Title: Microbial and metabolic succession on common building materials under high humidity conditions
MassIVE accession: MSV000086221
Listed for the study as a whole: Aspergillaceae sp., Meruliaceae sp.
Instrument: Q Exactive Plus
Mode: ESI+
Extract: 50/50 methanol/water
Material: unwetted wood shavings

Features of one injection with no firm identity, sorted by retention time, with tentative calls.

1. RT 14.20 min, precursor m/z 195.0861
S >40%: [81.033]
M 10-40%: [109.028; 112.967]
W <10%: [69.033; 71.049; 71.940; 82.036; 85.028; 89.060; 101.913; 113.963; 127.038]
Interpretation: [M+H]+ of C7H14O6; a weak lead is Quebrachitol, COC1C(O)C(O)C(O)C(O)C1O or something close to it. Class: Organooxygen compounds.
Peak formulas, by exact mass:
  109.028 C6H5O2+ (CH10O4 lost)
  81.033 C5H5O+
Chance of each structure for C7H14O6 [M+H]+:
  Quebrachitol, COC1C(O)C(O)C(O)C(O)C1O (69%)
  other (31%)

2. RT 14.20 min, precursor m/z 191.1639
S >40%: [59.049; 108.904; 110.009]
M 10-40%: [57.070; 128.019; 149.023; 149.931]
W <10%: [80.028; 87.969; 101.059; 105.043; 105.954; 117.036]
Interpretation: Ion C10H23O3+, likely [M+H]+ of C10H22O3; structure open. Some main peaks are unassigned, so the spectrum may be mixed.

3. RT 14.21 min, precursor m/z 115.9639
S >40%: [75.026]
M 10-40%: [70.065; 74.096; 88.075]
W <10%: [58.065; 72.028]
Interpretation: No confident formula. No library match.
